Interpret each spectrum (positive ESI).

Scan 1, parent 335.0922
* [121.0289,1.00] [C7H5O2+]
* [123.0422,0.06]
* [123.0809,0.04]
* [149.0238,0.04]
* [241.0501,0.53] [C14H9O4+ loss of C6H6O]
* [335.0924,0.49] [C20H15O5+ precursor]
Call: Likely formula C20H14O5 ([M+H]+, ion C20H15O5+). Retention time: 844 s.
Chance of each structure for C20H14O5 [M+H]+: O=C(c1ccc(O)cc1)c1ccc(O)c(C(=O)c2ccc(O)cc2)c1, p=18% | 7-hydroxy-3,3-bis(4-hydroxyphenyl)-2-benzofuran-1-one, O=C1OC(c2ccc(O)cc2)(c2ccc(O)cc2)c2cccc(O)c21, p=5% | 4-hydroxy-3,3-bis(4-hydroxyphenyl)-2-benzofuran-1-one, O=C1OC(c2ccc(O)cc2)(c2ccc(O)cc2)c2c(O)cccc21, p=5% | O=C(c1ccc(O)cc1)c1cc(O)cc(C(=O)c2ccc(O)cc2)c1, p=4% | not listed, p=68%

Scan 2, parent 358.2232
* [95.0862,0.35] [C7H11+]
* [97.0654,0.60] [C6H9O+]
* [99.0446,0.21] [C5H7O2+]
* [99.0812,0.20] [C6H11O+]
* [107.0860,0.22] [C8H11+]
* [109.0654,0.38] [C7H9O+]
* [109.1019,0.29] [C8H13+]
* [111.0446,0.20] [C6H7O2+]
* [111.0809,0.33] [C7H11O+]
* [113.0603,0.45] [C6H9O2+]
* [123.0809,1.00]
* [125.0969,0.18] [C8H13O+]
* [127.0755,0.18] [C7H11O2+]
* [137.0965,0.25] [C9H13O+]
* [141.0912,0.41] [C8H13O2+]
* [153.0911,0.19] [C9H13O2+]
* [169.0862,0.61] [C9H13O3+]
* [263.1659,0.19] [C16H23O3+ loss of C2H9NO3]
Call: Likely formula C18H28O6 ([M+NH4]+, ion C18H32NO6+). Retention time: 845 s.

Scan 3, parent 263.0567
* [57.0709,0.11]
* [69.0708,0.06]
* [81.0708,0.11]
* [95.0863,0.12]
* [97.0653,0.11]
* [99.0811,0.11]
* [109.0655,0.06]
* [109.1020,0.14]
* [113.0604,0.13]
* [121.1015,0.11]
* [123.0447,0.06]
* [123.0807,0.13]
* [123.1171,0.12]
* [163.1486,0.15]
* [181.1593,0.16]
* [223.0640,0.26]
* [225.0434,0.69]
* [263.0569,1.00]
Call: Small ions: 121.1015 C9H13+, 109.0655 C7H9O+, 57.0709 C4H9+. Retention time: 841 s.

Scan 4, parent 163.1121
* [55.0552,0.38] [C4H7+]
* [57.0709,0.64] [C4H9+]
* [81.0708,0.12] [C6H9+ loss of C5H6O]
* [83.0863,0.14] [C6H11+ loss of C5H4O]
* [89.0604,1.00]
* [93.0708,0.11] [C7H9+ loss of C4H6O]
* [95.0166,0.09]
* [101.0966,0.27]
* [105.0704,0.12] [C8H9+ loss of C3H6O]
* [107.0707,0.24]
* [107.0863,0.22] [C8H11+ loss of C3H4O]
* [117.0705,0.16] [C9H9+ loss of C2H6O]
* [121.0653,0.22] [C8H9O+ loss of C3H6]
* [121.1017,0.22] [C9H13+ loss of C2H2O]
* [135.1173,0.08] [C10H15+ loss of CO]
* [145.0653,0.18]
* [145.1015,0.58] [C11H13+ loss of H2O]
* [163.1121,0.41] [C11H15O+ precursor]
Call: Composition C11H15O+; not identified further. Retention time: 846 s.

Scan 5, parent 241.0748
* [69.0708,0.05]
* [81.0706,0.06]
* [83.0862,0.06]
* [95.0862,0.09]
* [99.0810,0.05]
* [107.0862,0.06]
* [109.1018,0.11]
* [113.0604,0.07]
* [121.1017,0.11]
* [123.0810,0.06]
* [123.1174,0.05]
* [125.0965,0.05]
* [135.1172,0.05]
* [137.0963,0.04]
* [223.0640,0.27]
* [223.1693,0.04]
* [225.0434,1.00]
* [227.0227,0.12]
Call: Reads as siloxane background ion. Retention time: 842 s.

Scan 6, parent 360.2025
* [81.0707,0.25] [C6H9+]
* [95.0862,0.63] [C7H11+]
* [97.0654,1.00] [C6H9O+]
* [99.0447,0.69] [C5H7O2+]
* [99.0811,0.36] [C6H11O+]
* [101.0603,0.31] [C5H9O2+]
* [109.0655,0.49] [C7H9O+]
* [109.1017,0.38] [C8H13+]
* [111.0811,0.19] [C7H11O+]
* [113.0604,0.34] [C6H9O2+]
* [115.0760,0.36] [C6H11O2+]
* [119.0862,0.22] [C9H11+]
* [121.1017,0.33] [C9H13+]
* [123.0810,0.90]
* [125.0605,0.25] [C7H9O2+]
* [125.0966,0.21] [C8H13O+]
* [127.0758,0.22] [C7H11O2+]
* [137.0964,0.40] [C9H13O+]
Call: Likely formula C17H26O7 ([M+NH4]+, ion C17H30NO7+). Retention time: 845 s.

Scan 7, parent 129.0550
* [55.0189,0.06] [C3H3O+ loss of C3H6O2]
* [55.0553,0.53] [C4H7+ loss of C2H2O3]
* [57.0345,0.04] [C3H5O+ loss of C3H4O2]
* [59.0502,0.13] [C3H7O+ loss of C3H2O2]
* [67.0551,0.04] [C5H7+ loss of CH2O3]
* [69.0343,0.03]
* [69.0708,0.85]
* [71.0500,0.31] [C4H7O+ loss of C2H2O2]
* [73.0657,0.07] [C4H9O+ loss of C2O2]
* [83.0499,0.19] [C5H7O+ loss of CH2O2]
* [83.0863,1.00]
* [87.0813,0.05]
* [93.0706,0.07]
* [101.0604,0.07] [C5H9O2+ loss of CO]
* [111.0447,0.30] [C6H7O2+ loss of H2O]
* [111.0810,0.33]
* [111.1174,0.04]
* [129.0544,0.05] [C6H9O3+ precursor]
Call: Likely formula C6H8O3 ([M+H]+, ion C6H9O3+). Retention time: 845 s.

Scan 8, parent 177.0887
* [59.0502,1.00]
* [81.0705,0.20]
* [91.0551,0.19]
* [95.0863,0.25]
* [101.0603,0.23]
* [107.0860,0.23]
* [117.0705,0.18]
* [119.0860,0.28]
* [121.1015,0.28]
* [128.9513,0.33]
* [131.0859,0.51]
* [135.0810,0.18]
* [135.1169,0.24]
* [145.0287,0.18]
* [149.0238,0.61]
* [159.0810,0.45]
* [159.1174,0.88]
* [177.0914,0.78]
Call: Ion formula probably C9H14NaO2+. Another ion of the same compound would help confirm this. Retention time: 842 s.

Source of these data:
Source given for the study: C57BL/6
Mass spectrometer: Q-Exactive
Study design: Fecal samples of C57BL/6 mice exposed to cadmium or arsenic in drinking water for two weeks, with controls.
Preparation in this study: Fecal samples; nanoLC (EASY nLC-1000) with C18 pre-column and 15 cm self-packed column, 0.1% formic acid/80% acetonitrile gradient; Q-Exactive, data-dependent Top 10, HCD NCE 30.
This injection: method: nanoLC Q-Exactive positive DDA
Project: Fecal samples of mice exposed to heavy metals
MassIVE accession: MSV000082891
